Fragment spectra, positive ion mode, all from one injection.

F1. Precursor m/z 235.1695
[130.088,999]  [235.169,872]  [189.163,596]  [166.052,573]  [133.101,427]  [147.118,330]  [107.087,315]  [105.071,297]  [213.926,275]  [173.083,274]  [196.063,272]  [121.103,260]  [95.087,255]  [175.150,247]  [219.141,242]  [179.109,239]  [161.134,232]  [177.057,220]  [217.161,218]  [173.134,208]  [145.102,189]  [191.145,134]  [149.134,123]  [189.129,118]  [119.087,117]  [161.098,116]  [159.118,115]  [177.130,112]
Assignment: Likely formula C15H22O2 ([M+H]+, ion C15H23O2+). Some main peaks are unassigned, so the spectrum may be mixed. Elutes at 3.2 min.

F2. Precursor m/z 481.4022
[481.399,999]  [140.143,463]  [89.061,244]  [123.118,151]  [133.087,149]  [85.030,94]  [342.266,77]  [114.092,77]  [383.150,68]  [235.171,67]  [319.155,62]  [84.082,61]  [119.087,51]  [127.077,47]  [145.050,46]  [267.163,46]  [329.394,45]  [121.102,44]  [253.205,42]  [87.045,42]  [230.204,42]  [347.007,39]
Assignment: [M+H]+ of C28H52N2O4; best candidate, uncertain: Bis(2,2,6,6-tetramethyl-4-piperidyl)sebacate, CC1(C)CC(OC(=O)CCCCCCCCC(=O)OC2CC(C)(C)NC(C)(C)C2)CC(C)(C)N1. A better scan would help confirm this. (p = 0.58). Elutes at 3.2 min.
Assigned peaks: m/z 85.030 C4H5O2+; m/z 87.045 C4H7O2+; m/z 114.092 C6H12NO+; m/z 121.102 C9H13+; m/z 123.118 C9H15+; m/z 140.143 C9H18N+; m/z 145.050 C6H9O4+; m/z 235.171 C15H23O2+; m/z 342.266 C19H36NO4+; m/z 481.399 C28H53N2O4+ precursor
Possible structures for C28H52N2O4 [M+H]+ (probability): Bis(2,2,6,6-tetramethyl-4-piperidyl)sebacate, CC1(C)CC(OC(=O)CCCCCCCCC(=O)OC2CC(C)(C)NC(C)(C)C2)CC(C)(C)N1: 58%; something else: 42%

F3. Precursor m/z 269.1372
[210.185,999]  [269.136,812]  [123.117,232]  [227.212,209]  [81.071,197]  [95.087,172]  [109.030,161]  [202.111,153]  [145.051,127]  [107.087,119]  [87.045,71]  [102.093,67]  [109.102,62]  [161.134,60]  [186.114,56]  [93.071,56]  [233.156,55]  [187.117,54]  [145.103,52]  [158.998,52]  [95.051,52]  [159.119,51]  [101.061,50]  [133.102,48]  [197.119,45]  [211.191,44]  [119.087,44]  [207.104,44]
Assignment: Low-mass fragments fit 123.117 C9H15+, 109.102 C8H13+, 93.071 C7H9+, 87.045 C4H7O2+. Elutes at 3.2 min.

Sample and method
Organism: Zea mays
Acquired on: Q-Exactive
Sample: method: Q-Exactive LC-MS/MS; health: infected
Dataset: 3D-Maize I
Keywords: Maize, Metabolomics, LC-MS/MS
Accession: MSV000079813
